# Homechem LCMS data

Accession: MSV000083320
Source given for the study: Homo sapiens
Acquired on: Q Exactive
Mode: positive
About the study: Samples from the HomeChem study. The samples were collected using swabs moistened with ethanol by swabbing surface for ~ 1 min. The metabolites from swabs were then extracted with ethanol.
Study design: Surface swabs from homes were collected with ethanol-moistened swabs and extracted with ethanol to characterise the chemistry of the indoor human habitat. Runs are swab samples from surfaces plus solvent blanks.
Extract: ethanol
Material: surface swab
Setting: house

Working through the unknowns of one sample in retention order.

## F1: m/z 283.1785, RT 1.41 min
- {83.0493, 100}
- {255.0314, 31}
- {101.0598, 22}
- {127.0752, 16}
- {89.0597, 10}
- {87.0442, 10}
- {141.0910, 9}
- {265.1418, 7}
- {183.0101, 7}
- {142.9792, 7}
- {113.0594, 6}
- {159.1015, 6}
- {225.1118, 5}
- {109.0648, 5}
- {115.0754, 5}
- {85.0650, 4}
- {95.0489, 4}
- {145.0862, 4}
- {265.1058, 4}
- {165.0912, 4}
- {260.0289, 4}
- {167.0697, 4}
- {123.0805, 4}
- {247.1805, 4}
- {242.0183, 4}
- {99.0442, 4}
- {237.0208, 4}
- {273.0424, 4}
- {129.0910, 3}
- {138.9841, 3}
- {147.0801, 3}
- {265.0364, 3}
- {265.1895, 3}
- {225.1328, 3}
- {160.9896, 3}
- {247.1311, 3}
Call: Low-mass fragments fit 109.0648 C7H9O+, 89.0597 C4H9O2+, 83.0493 C5H7O+. No confident formula. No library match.

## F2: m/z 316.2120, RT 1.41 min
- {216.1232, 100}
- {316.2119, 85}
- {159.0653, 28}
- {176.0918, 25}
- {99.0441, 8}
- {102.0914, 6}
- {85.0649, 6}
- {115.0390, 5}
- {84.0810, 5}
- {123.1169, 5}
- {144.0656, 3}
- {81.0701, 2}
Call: [M+H]+ of C16H29NO5; best candidate, uncertain: COC(=O)CCC(=O)OCCN1C(C)(C)CC(O)CC1(C)C. (p = 0.66).
Chance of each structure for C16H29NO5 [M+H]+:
COC(=O)CCC(=O)OCCN1C(C)(C)CC(O)CC1(C)C, p=66%
C=C(CC(=O)OC)OOCCN1C(C)(C)CC(O)CC1(C)C, p=6%
COC(=O)CCC(=O)OCCN1C(C)(C)CCC(O)C1(C)C, p=3%
none of these, p=25%
Fragment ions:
m/z 84.0810 C5H10N+
m/z 85.0649 C5H9O+
m/z 99.0441 C5H7O2+
m/z 102.0914 C5H12NO+
m/z 115.0390 C5H7O3+
m/z 123.1169 C9H15+
m/z 159.0653 C7H11O4+
m/z 176.0918 C7H14NO4+
m/z 216.1232 C10H18NO4+
m/z 316.2119 C16H30NO5+ (precursor)

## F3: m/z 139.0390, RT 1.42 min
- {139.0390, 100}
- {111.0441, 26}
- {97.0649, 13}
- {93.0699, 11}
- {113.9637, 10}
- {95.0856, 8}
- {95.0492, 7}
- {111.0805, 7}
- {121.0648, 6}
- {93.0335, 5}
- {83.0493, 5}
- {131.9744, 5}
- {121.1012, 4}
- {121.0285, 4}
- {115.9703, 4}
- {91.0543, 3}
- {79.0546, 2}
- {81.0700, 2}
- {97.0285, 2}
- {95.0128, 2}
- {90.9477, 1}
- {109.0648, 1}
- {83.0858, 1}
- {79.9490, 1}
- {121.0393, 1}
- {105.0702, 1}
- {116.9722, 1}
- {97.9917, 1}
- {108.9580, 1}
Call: The ion is C7H7O3+.

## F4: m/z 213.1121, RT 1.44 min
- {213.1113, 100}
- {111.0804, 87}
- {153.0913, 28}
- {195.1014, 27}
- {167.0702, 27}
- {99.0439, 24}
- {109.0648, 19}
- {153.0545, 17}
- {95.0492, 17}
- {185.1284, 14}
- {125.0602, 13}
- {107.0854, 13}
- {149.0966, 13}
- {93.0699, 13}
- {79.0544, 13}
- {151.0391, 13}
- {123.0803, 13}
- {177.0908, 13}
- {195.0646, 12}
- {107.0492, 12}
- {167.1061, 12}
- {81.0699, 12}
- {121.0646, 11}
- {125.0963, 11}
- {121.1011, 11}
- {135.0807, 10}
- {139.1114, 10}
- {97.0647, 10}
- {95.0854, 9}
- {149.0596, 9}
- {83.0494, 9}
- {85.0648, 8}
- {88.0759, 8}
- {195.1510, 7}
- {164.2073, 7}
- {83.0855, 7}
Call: The ion is C11H17O4+. A better scan would help confirm this. (p = 0.97).
Fragment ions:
m/z 79.0544 C6H7+
m/z 81.0699 C6H9+
m/z 83.0494 C5H7O+
m/z 83.0855 C6H11+
m/z 85.0648 C5H9O+
m/z 93.0699 C7H9+
m/z 95.0492 C6H7O+
m/z 95.0854 C7H11+
m/z 97.0647 C6H9O+
m/z 99.0439 C5H7O2+
m/z 107.0492 C7H7O+
m/z 107.0854 C8H11+
m/z 109.0648 C7H9O+
m/z 111.0804 C7H11O+
m/z 121.0646 C8H9O+ (C3H8O3 lost)
m/z 125.0602 C7H9O2+ (C4H8O2 lost)
m/z 139.1114 C9H15O+ (C2H2O3 lost)
m/z 149.0596 C9H9O2+ (C2H8O2 lost)
m/z 149.0966 C10H13O+ (CH2O2 + H2O lost)
m/z 151.0391 C8H7O3+ (C3H10O lost)
m/z 153.0545 C8H9O3+ (C3H8O lost)
m/z 153.0913 C9H13O2+ (C2H4O2 lost)
m/z 167.0702 C9H11O3+ (C2H6O lost)
m/z 167.1061 C10H15O2+ (CH2O2 lost)
m/z 177.0908 C11H13O2+ (2 H2O lost)
m/z 195.1014 C11H15O3+ (H2O lost)
m/z 213.1113 C11H17O4+ (precursor)

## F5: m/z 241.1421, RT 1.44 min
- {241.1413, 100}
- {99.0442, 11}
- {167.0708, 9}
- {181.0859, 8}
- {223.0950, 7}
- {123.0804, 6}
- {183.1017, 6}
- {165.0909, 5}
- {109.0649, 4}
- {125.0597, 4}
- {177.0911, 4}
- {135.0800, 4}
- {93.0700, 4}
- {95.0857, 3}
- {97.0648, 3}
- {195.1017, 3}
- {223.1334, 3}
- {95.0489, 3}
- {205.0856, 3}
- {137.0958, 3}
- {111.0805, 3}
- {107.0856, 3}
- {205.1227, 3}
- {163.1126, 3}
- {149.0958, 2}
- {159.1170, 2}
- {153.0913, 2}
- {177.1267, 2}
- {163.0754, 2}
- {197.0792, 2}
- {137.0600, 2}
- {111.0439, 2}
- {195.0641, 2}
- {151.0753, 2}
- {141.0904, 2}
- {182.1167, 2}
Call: Neutral losses: CH2O2 + H2O to 177.1267. Low-mass fragments fit 167.0708 C9H11O3+, 153.0913 C9H13O2+, 149.0958 C10H13O+, 137.0958 C9H13O+, 137.0600 C8H9O2+, 125.0597 C7H9O2+, 111.0805 C7H11O+, 111.0439 C6H7O2+, 109.0649 C7H9O+, 107.0856 C8H11+, 99.0442 C5H7O2+, 97.0648 C6H9O+, 95.0857 C7H11+, 95.0489 C6H7O+, 93.0700 C7H9+. No confident formula. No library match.

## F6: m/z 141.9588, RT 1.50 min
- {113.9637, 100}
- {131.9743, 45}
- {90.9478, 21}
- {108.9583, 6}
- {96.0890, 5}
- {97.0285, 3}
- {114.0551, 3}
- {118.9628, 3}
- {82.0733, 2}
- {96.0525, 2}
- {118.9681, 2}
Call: Likely inorganic or metal-containing ion. (p = 0.80)

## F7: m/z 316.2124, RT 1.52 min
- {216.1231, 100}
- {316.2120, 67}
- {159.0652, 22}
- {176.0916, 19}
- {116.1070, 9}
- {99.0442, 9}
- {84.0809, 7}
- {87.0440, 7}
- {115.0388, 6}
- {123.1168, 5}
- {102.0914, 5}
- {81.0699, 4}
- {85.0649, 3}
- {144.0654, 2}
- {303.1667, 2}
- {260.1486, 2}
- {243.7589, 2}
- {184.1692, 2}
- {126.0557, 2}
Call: [M+H]+ of C16H29NO5; best candidate, uncertain: COC(=O)CCC(=O)OCCN1C(C)(C)CC(O)CC1(C)C. (p = 0.65).
Chance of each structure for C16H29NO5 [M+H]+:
COC(=O)CCC(=O)OCCN1C(C)(C)CC(O)CC1(C)C, p=65%
C=C(CC(=O)OC)OOCCN1C(C)(C)CC(O)CC1(C)C, p=6%
COC(=O)CCC(=O)OCCN1C(C)(C)CCC(O)C1(C)C, p=3%
none of these, p=26%
Fragment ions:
m/z 84.0809 C5H10N+
m/z 87.0440 C4H7O2+
m/z 99.0442 C5H7O2+
m/z 102.0914 C5H12NO+
m/z 115.0388 C5H7O3+
m/z 116.1070 C6H14NO+
m/z 123.1168 C9H15+
m/z 159.0652 C7H11O4+
m/z 176.0916 C7H14NO4+
m/z 216.1231 C10H18NO4+
m/z 316.2120 C16H30NO5+ (precursor)

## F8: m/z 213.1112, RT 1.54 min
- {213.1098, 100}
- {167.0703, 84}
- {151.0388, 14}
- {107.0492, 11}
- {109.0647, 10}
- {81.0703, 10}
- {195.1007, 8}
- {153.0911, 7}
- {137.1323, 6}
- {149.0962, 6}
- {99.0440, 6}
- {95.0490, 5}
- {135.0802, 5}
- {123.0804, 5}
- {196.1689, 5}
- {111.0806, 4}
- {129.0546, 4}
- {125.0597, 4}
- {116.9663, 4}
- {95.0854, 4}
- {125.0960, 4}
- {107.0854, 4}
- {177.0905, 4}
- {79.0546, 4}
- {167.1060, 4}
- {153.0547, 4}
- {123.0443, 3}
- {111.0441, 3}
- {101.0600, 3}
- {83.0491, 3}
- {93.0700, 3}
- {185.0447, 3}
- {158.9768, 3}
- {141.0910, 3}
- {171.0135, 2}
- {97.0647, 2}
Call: Neutral losses: C2H6O to 167.0703. Ranked ion formulas (unconfirmed): C11H17O4+ (93% of fragment height). If C11H17O4+: main product ions: 195.1007 C11H15O3+, 177.0905 C11H13O2+, 167.1060 C10H15O2+, 167.0703 C9H11O3+, 153.0911 C9H13O2+, 153.0547 C8H9O3+, 151.0388 C8H7O3+, 149.0962 C10H13O+, 129.0546 C6H9O3+, 125.0597 C7H9O2+, 111.0806 C7H11O+, 109.0647 C7H9O+, 107.0854 C8H11+, 107.0492 C7H7O+, 99.0440 C5H7O2+, 95.0854 C7H11+, 95.0490 C6H7O+, 81.0703 C6H9+, 79.0546 C6H7+. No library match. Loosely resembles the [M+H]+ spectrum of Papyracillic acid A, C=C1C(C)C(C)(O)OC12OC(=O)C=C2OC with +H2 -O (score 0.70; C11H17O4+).

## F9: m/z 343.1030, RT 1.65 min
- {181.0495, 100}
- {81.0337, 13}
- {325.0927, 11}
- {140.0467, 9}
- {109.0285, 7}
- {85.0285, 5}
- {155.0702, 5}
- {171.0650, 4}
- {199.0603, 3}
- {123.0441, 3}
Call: Tentatively COc1cc(C(=O)OCC2OC(O)C(O)C(O)C2O)cc(OC)c1O or a related isomer (C15H20O10, [M+H-H2O]+). Class: Tannins. (p = 0.59).
Chance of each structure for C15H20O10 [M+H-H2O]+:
COc1cc(C(=O)OCC2OC(O)C(O)C(O)C2O)cc(OC)c1O, p=59%
Benzoic acid + 1O, 2MeO, O-Hex, COc1cc(C(=O)OC2OC(CO)C(O)C(O)C2O)cc(OC)c1O, p=5%
none of these, p=36%
Fragment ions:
m/z 81.0337 C5H5O+
m/z 85.0285 C4H5O2+
m/z 109.0285 C6H5O2+
m/z 155.0702 C8H11O3+
m/z 181.0495 C9H9O4+
m/z 325.0927 C15H17O8+ (H2O lost)

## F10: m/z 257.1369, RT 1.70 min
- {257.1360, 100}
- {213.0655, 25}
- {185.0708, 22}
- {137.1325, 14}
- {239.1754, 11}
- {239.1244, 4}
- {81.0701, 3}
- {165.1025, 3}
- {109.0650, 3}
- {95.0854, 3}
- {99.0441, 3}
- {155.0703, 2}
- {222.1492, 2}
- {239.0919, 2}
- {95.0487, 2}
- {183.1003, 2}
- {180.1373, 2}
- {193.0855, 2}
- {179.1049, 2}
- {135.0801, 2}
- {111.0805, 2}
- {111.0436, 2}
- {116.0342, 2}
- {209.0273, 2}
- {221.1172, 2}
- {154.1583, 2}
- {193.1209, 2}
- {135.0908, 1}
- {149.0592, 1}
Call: Tentative composition C11H22NaO5+. A better scan would help confirm this.

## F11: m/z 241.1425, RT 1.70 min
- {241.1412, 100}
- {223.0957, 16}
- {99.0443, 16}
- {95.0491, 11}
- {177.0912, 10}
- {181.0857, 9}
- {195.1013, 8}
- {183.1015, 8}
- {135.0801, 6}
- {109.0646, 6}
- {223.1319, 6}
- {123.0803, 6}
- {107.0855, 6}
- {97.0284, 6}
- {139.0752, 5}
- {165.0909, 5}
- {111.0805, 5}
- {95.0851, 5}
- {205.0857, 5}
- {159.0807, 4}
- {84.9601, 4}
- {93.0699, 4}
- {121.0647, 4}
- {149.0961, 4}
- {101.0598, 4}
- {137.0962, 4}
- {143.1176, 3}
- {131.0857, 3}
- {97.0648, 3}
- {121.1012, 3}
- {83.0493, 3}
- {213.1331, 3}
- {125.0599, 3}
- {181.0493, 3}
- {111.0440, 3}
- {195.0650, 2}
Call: Neutral losses: H2O to 223.1319, C2H6O to 195.1013, C6H10O4 to 95.0851. Low-mass fragments fit 149.0961 C10H13O+, 137.0962 C9H13O+, 125.0599 C7H9O2+, 121.0647 C8H9O+, 111.0805 C7H11O+, 111.0440 C6H7O2+, 109.0646 C7H9O+, 107.0855 C8H11+, 101.0598 C5H9O2+, 99.0443 C5H7O2+, 97.0648 C6H9O+, 97.0284 C5H5O2+, 95.0851 C7H11+, 95.0491 C6H7O+, 93.0699 C7H9+, 83.0493 C5H7O+. No confident formula. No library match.

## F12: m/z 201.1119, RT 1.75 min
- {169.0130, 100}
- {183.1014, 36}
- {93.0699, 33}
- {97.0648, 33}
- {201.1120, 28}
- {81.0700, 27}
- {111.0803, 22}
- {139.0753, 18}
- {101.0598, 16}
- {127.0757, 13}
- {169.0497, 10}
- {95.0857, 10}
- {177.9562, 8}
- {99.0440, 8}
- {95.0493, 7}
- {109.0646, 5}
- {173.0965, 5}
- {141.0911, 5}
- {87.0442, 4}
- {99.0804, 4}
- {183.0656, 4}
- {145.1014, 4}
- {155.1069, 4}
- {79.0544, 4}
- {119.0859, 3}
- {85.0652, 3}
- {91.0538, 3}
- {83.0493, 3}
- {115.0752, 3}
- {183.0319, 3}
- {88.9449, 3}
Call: The ion is C10H17O4+. A better scan would help confirm this. (p = 0.95).
Fragment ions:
m/z 81.0700 C6H9+
m/z 87.0442 C4H7O2+
m/z 93.0699 C7H9+
m/z 95.0493 C6H7O+
m/z 95.0857 C7H11+
m/z 97.0648 C6H9O+
m/z 99.0440 C5H7O2+
m/z 101.0598 C5H9O2+
m/z 109.0646 C7H9O+ (C3H8O3 lost)
m/z 111.0803 C7H11O+ (C3H6O3 lost)
m/z 127.0757 C7H11O2+ (C3H6O2 lost)
m/z 139.0753 C8H11O2+ (C2H6O2 lost)
m/z 141.0911 C8H13O2+ (C2H4O2 lost)
m/z 183.1014 C10H15O3+ (H2O lost)
m/z 201.1120 C10H17O4+ (precursor)

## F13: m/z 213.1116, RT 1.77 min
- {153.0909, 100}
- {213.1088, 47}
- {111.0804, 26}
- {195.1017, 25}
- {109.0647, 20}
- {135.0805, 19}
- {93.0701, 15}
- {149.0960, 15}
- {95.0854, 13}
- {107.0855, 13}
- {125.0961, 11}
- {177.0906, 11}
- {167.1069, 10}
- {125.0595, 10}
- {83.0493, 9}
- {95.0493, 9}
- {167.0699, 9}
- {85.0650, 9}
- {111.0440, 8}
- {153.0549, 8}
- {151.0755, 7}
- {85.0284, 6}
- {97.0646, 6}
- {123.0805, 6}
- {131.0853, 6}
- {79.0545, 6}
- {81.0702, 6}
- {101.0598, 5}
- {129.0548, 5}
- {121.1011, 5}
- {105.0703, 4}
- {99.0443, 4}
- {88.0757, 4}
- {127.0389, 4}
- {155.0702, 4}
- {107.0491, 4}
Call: Tentative composition C11H17O4+. A better scan would help confirm this. (p = 0.69).
Fragment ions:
m/z 79.0545 C6H7+
m/z 81.0702 C6H9+
m/z 83.0493 C5H7O+
m/z 85.0284 C4H5O2+
m/z 85.0650 C5H9O+
m/z 93.0701 C7H9+
m/z 95.0493 C6H7O+
m/z 95.0854 C7H11+
m/z 97.0646 C6H9O+
m/z 99.0443 C5H7O2+
m/z 101.0598 C5H9O2+
m/z 105.0703 C8H9+
m/z 107.0491 C7H7O+
m/z 107.0855 C8H11+
m/z 109.0647 C7H9O+
m/z 111.0440 C6H7O2+
m/z 111.0804 C7H11O+
m/z 125.0595 C7H9O2+ (C4H8O2 lost)
m/z 127.0389 C6H7O3+ (C5H10O lost)
m/z 129.0548 C6H9O3+ (C5H8O lost)
m/z 131.0853 C10H11+ (CH6O4 lost)
m/z 149.0960 C10H13O+ (CH2O2 + H2O lost)
m/z 151.0755 C9H11O2+ (C2H6O2 lost)
m/z 153.0549 C8H9O3+ (C3H8O lost)
m/z 153.0909 C9H13O2+ (C2H4O2 lost)
m/z 155.0702 C8H11O3+ (C3H6O lost)
m/z 167.0699 C9H11O3+ (C2H6O lost)
m/z 167.1069 C10H15O2+ (CH2O2 lost)
m/z 177.0906 C11H13O2+ (2 H2O lost)
m/z 195.1017 C11H15O3+ (H2O lost)

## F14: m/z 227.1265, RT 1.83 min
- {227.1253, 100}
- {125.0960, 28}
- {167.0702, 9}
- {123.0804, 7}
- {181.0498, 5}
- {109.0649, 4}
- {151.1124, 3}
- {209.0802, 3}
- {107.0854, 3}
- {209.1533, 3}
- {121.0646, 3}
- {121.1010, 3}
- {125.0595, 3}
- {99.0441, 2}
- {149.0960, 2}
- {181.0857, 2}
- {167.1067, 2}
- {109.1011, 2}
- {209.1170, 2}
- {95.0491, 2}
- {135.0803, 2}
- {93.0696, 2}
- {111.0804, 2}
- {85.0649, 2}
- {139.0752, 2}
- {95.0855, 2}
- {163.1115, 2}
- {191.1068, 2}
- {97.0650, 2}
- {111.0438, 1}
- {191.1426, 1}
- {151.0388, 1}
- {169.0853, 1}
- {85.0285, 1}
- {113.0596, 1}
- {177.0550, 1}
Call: Low-mass fragments fit 163.1115 C11H15O+, 149.0960 C10H13O+, 125.0595 C7H9O2+, 121.0646 C8H9O+, 111.0804 C7H11O+, 111.0438 C6H7O2+, 109.1011 C8H13+, 109.0649 C7H9O+, 107.0854 C8H11+, 99.0441 C5H7O2+, 97.0650 C6H9O+, 95.0855 C7H11+, 95.0491 C6H7O+, 93.0696 C7H9+, 85.0649 C5H9O+. No confident formula. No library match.

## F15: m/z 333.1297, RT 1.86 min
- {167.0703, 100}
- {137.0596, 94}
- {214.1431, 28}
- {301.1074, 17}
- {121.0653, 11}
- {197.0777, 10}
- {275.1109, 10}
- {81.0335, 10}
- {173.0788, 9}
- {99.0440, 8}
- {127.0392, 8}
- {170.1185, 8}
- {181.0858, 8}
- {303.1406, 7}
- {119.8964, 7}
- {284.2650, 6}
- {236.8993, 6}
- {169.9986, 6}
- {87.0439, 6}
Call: Possibly a dimer of the ion at 167.0703. Low-mass fragments fit 127.0392 C6H7O3+, 121.0653 C8H9O+, 99.0440 C5H7O2+, 87.0439 C4H7O2+, 81.0335 C5H5O+. Ranked ion formulas (unconfirmed): C13H21N2O8+ (59% of fragment height); C14H25N2O3S2+ (64% of fragment height). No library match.

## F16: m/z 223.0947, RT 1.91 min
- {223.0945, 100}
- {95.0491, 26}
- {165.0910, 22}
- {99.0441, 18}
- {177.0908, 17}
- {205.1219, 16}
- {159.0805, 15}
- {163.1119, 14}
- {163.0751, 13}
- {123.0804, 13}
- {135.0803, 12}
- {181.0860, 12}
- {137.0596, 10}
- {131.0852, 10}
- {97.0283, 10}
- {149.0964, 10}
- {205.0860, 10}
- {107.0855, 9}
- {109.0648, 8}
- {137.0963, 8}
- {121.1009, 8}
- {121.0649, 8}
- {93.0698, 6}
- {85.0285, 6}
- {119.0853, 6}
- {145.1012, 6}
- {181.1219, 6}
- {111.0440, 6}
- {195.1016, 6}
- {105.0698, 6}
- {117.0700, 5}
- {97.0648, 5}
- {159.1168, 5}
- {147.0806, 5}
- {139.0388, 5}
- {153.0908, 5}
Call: C10H16NaO4+; most likely C10H16O4 as [M+Na]+. No structure assigned. (p = 0.74).
Fragment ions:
m/z 85.0285 C4H5O2+
m/z 93.0698 C7H9+
m/z 95.0491 C6H7O+
m/z 97.0283 C5H5O2+
m/z 97.0648 C6H9O+
m/z 99.0441 C5H7O2+
m/z 105.0698 C8H9+
m/z 107.0855 C8H11+
m/z 109.0648 C7H9O+
m/z 111.0440 C6H7O2+
m/z 117.0700 C9H9+
m/z 119.0853 C9H11+
m/z 121.0649 C8H9O+
m/z 131.0852 C10H11+ (H5NaO4 lost)
m/z 137.0596 C8H9O2+ (C2H7NaO2 lost)
m/z 137.0963 C9H13O+ (CH3NaO3 lost)
m/z 139.0388 C7H7O3+ (C3H9NaO lost)
m/z 147.0806 C10H11O+ (H5NaO3 lost)
m/z 149.0964 C10H13O+ (H3NaO3 lost)
m/z 153.0908 C9H13O2+ (CH3NaO2 lost)
m/z 163.0751 C10H11O2+ (H5NaO2 lost)
m/z 165.0910 C10H13O2+ (H3NaO2 lost)
m/z 181.0860 C10H13O3+ (H3NaO lost)
m/z 223.0945 C10H16NaO4+ (precursor)
